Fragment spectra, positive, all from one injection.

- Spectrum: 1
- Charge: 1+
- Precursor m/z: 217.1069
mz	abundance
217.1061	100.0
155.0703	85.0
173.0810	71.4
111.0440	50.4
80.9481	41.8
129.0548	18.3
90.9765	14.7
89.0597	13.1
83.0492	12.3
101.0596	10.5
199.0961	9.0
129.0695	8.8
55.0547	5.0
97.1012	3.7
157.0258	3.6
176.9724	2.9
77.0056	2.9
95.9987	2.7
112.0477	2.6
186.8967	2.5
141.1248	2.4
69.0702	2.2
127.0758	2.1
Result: Ion C10H17O5+, likely [M+H]+ of C10H16O5; structure open. RT = 298 s.
Peak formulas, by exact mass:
- 55.0547 = C4H7+ (loss of C6H10O5)
- 83.0492 = C5H7O+ (loss of C5H10O4)
- 89.0597 = C4H9O2+ (loss of C6H8O3)
- 97.1012 = C7H13+ (loss of C3H4O5)
- 101.0596 = C5H9O2+ (loss of C5H8O3)
- 111.0440 = C6H7O2+ (loss of C4H10O3)
- 129.0548 = C6H9O3+ (loss of C4H8O2)
- 155.0703 = C8H11O3+ (loss of C2H6O2)
- 173.0810 = C8H13O4+ (loss of C2H4O)
- 199.0961 = C10H15O4+ (loss of H2O)
- 217.1061 = C10H17O5+ (precursor)
Candidates, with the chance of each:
- Lactone G (AA-DEG), O=C1CCCCC(=O)OCCOCCO1 as [M+H]+ 29%
- bis(2-hydroxyethyl) hexanedioate, O=C(CCCCC(=O)OCCO)OCCO as [M+H-H2O]+ 5%
- not listed 66%

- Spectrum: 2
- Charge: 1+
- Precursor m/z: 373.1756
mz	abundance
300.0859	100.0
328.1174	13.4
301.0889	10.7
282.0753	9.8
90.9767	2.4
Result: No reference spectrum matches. Formula candidates: C20H25N2O5+ (score 0.37, explains 57%). Mass differences fit C2H7N to 328.1174. RT = 265 s

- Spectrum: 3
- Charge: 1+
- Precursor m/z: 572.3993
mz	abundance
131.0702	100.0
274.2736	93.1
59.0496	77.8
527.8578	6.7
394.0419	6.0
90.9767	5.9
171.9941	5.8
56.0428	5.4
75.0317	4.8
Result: Ion formula C27H58NO11+; adduct and structure open. A better scan would help confirm this. RT = 297 s.
Peak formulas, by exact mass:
- 59.0496 = C3H7O+
- 131.0702 = C6H11O3+
- 274.2736 = C16H36NO2+

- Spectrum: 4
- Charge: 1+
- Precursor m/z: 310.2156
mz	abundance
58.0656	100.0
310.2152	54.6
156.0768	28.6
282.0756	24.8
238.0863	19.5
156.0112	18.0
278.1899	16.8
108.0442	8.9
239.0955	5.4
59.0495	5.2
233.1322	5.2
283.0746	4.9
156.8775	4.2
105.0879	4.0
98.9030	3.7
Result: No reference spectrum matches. Formula candidates: C21H28NO+ (score 0.43, explains 42%). Mass differences fit CH4O to 278.1899. Low-mass fragments fit 59.0495 C3H7O+, 58.0656 C3H8N+. RT = 255 s

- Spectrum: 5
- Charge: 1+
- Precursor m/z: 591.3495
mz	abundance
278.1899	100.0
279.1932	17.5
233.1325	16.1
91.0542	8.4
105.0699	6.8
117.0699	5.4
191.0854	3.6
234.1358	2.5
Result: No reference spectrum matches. No confident formula. Low-mass fragments fit 117.0699 C9H9+, 105.0699 C8H9+, 91.0542 C7H7+. RT = 261 s

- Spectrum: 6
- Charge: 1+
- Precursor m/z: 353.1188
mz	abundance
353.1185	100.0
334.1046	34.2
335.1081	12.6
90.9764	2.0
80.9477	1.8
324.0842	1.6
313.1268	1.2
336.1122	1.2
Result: Ion formula probably C18H19NNaO5+. The selected precursor is its M+1 isotope peak. RT = 264 s

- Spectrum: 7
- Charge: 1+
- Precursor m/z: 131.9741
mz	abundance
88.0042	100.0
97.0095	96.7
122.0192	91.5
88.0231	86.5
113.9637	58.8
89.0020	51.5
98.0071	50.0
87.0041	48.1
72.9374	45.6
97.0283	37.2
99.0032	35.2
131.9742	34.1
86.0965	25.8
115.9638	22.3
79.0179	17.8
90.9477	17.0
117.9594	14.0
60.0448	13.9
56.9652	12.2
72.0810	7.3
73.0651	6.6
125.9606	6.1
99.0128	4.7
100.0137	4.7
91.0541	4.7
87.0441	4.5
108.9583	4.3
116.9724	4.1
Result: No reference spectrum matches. No confident formula. Mass differences fit H2O to 113.9637. RT = 277 s

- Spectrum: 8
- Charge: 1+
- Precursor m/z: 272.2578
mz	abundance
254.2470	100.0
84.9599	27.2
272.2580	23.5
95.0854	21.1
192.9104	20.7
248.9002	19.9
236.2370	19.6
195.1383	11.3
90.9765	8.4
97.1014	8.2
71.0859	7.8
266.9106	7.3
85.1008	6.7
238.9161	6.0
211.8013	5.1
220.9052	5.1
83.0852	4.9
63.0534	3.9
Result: Ion C16H34NO2+, likely [M+H]+ of C16H33NO2; structure open. RT = 280 s.
Peak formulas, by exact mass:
- 71.0859 = C5H11+
- 83.0852 = C6H11+ (loss of C10H23NO2)
- 85.1008 = C6H13+ (loss of C10H21NO2)
- 95.0854 = C7H11+ (loss of C9H23NO2)
- 97.1014 = C7H13+ (loss of C9H21NO2)
- 236.2370 = C16H30N+ (loss of 2 H2O)
- 254.2470 = C16H32NO+ (loss of H2O)
- 272.2580 = C16H34NO2+ (precursor)

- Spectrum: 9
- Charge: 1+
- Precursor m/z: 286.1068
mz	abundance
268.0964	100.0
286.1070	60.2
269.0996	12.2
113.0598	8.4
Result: Ion C16H16NO4+, likely [M+H]+ of C16H15NO4; structure open. RT = 291 s.
Peak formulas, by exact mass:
- 113.0598 = C6H9O2+ (loss of C10H7NO2)
- 268.0964 = C16H14NO3+ (loss of H2O)
- 286.1070 = C16H16NO4+ (precursor)
Candidates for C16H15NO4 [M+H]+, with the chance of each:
- Coumarin 343, O=C(O)c1cc2cc3c4c(c2oc1=O)CCCN4CCC3 37%
- not listed 63%

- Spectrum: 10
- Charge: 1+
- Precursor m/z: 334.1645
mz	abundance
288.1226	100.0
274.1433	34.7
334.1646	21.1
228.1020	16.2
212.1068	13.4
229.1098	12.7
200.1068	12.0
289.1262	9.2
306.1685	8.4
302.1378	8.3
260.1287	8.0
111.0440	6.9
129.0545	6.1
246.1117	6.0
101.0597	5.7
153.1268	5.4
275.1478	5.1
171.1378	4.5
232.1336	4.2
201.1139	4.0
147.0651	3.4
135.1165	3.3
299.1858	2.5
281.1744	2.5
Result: Ion C18H24NO5+, likely [M+H]+ of C18H23NO5; structure open. RT = 292 s.
Peak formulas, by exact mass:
- 101.0597 = C5H9O2+
- 111.0440 = C6H7O2+
- 129.0545 = C6H9O3+
- 153.1268 = C10H17O+ (loss of C8H7NO4)
- 171.1378 = C10H19O2+ (loss of C8H5NO3)
- 200.1068 = C13H14NO+ (loss of C5H10O4)
- 212.1068 = C14H14NO+ (loss of C4H10O4)
- 228.1020 = C14H14NO2+ (loss of C4H10O3)
- 229.1098 = C14H15NO2+•
- 232.1336 = C14H18NO2+ (loss of C4H6O3)
- 246.1117 = C14H16NO3+ (loss of C4H8O2)
- 260.1287 = C15H18NO3+ (loss of C3H6O2)
- 274.1433 = C16H20NO3+ (loss of C2H4O2)
- 288.1226 = C16H18NO4+ (loss of C2H6O)
- 302.1378 = C17H20NO4+ (loss of CH4O)
- 306.1685 = C17H24NO4+ (loss of CO)
- 334.1646 = C18H24NO5+ (precursor)

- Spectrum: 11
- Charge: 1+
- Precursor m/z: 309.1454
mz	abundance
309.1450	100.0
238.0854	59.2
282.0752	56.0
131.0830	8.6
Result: Ion formula probably C18H22NaO3+. This ion alone may not settle the call. RT = 275 s

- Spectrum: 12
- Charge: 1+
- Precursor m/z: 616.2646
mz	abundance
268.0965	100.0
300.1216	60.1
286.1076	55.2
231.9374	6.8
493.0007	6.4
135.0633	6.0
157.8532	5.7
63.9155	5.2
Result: Ion formula probably C34H38N3O8+. This ion alone may not settle the call. RT = 297 s.
Peak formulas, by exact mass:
- 268.0965 = C16H14NO3+
- 286.1076 = C16H16NO4+
- 300.1216 = C17H18NO4+

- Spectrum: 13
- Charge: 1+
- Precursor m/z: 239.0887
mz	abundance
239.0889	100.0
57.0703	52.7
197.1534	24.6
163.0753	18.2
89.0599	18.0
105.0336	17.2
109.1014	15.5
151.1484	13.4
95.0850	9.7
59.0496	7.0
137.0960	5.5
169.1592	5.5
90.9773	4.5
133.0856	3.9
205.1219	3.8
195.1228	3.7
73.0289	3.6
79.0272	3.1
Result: Ion C10H16NaO5+, likely [M+Na]+ of C10H16O5; structure open. This ion alone may not settle the call. RT = 298 s.
Peak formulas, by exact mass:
- 57.0703 = C4H9+ (loss of C6H7NaO5)
- 59.0496 = C3H7O+ (loss of C7H9NaO4)
- 73.0289 = C3H5O2+ (loss of C7H11NaO3)
- 89.0599 = C4H9O2+ (loss of C6H7NaO3)
- 95.0850 = C7H11+ (loss of C3H5NaO5)
- 105.0336 = C7H5O+ (loss of C3H11NaO4)
- 109.1014 = C8H13+ (loss of C2H3NaO5)
- 133.0856 = C6H13O3+ (loss of C4H3NaO2)
- 137.0960 = C9H13O+ (loss of CH3NaO4)
- 163.0753 = C10H11O2+ (loss of H5NaO3)
- 239.0889 = C10H16NaO5+ (precursor)

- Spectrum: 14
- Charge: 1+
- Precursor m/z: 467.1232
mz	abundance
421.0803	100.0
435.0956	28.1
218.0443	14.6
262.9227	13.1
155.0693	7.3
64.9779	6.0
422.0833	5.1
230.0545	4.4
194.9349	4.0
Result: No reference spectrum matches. No confident formula. Mass differences fit CH4O to 435.0956, C2H6O to 421.0803. RT = 299 s

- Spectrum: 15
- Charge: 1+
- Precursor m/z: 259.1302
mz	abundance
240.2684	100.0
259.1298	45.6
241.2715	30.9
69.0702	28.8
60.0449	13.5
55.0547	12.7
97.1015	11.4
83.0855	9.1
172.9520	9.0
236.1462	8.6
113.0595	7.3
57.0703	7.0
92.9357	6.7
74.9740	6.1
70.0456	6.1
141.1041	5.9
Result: Ion formula C14H20NaO3+; adduct and structure open. This ion alone may not settle the call. Much of the strong signal is not assigned to this ion. RT = 289 s

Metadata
Acquired on: Q Exactive
Material: standard mix
Method: C18 RP UHPLC positive, Q Exactive
Run type: standard
Study: Neurogerm Core buffer-stored samples.
